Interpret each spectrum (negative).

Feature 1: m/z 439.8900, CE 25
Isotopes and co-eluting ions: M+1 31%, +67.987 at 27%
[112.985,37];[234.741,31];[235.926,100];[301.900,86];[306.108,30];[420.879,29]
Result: Likely inorganic or metal-containing ion. Confidence 0.65. Eluted at 1094 s.

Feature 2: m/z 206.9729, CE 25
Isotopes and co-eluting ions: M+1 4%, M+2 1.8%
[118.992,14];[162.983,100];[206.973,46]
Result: Likely inorganic or metal-containing ion. Confidence 0.80. Eluted at 1094 s.

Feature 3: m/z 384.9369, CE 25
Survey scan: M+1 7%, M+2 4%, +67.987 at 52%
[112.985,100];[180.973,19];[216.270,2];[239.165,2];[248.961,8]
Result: Likely salt cluster ion: C6O6F9Na2-. Confidence 0.96. Eluted at 1094 s.

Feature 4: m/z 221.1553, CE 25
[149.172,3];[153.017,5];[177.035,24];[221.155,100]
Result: Best ion formula, uncertain: C14H21O2-. The spectrum may be mixed. Eluted at 1095 s.

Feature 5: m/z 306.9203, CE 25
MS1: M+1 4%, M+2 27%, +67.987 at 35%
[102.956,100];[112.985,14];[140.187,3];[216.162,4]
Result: Likely inorganic or metal-containing ion. This scan alone may not settle the call. Confidence 0.78. Eluted at 1095 s.

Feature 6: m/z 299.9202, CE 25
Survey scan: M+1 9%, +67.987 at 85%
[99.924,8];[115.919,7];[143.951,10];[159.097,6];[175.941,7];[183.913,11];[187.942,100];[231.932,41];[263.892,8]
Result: Likely inorganic or metal-containing ion. Confidence 0.80. Eluted at 1095 s.

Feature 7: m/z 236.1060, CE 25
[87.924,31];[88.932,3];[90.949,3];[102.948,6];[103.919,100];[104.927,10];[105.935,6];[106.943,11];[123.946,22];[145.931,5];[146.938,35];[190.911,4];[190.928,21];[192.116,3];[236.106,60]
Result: Likely inorganic or metal-containing ion. Confidence 0.80. The spectrum may be mixed. Eluted at 1096 s.

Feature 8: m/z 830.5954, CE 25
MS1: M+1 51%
[240.953,11];[281.250,100] C18H33O2-;[440.093,13];[479.539,12];[598.955,11];[770.568,16]
Result: Likely the lipid PC 36:2 (C44H84NO8P, [M+HCOO]-). Confidence 0.82. Eluted at 1096 s.

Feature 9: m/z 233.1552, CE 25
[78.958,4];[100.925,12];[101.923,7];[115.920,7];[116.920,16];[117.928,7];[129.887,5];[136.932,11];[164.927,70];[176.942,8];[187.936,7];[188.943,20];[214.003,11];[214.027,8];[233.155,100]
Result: Likely inorganic or metal-containing ion. Confidence 0.80. The spectrum may be mixed. Eluted at 1096 s.

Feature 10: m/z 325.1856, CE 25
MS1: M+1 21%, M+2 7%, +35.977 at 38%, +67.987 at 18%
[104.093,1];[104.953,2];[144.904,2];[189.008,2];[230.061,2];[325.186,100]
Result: Best ion formula, uncertain: C18H29O3S-. Eluted at 1096 s.

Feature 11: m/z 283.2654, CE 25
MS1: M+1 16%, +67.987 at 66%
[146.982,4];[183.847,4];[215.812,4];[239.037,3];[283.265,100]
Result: Composition C18H35O2-; not identified further. Eluted at 1097 s.

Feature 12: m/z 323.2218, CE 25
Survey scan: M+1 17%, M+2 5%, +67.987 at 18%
[102.956,25];[255.234,100] C16H31O2- (loss of CHNaO2);[255.262,7];[265.147,6];[319.686,5];[323.222,40] precursor
Result: Best ion formula, uncertain: C17H32NaO4-. This ion alone may not settle the call. Confidence 0.89. Eluted at 1097 s.

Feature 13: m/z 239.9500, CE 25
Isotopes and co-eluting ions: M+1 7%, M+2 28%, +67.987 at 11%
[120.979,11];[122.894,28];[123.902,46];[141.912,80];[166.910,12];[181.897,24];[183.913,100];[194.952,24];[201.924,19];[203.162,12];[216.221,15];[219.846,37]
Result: Likely inorganic or metal-containing ion. Confidence 0.80. Eluted at 1097 s.

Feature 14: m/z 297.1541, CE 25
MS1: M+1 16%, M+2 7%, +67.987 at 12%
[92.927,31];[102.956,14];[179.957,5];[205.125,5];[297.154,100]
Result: Likely inorganic or metal-containing ion. This scan alone may not settle the call. Confidence 0.78. Eluted at 1097 s.

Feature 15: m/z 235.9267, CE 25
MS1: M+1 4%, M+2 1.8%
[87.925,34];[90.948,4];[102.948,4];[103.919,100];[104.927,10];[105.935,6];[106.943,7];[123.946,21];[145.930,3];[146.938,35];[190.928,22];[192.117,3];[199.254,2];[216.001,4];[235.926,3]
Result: Likely inorganic or metal-containing ion. Confidence 0.80. Eluted at 1097 s.

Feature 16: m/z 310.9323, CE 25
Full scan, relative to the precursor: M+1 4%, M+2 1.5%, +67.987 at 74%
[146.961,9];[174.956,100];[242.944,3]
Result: Likely inorganic or metal-containing ion. Confidence 0.80. Eluted at 1098 s.

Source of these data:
Source: Homo sapiens
Instrument: ABI Sciex 6600 TripleTOF
Material: Cultured cells
Genotype: wild type
Strain: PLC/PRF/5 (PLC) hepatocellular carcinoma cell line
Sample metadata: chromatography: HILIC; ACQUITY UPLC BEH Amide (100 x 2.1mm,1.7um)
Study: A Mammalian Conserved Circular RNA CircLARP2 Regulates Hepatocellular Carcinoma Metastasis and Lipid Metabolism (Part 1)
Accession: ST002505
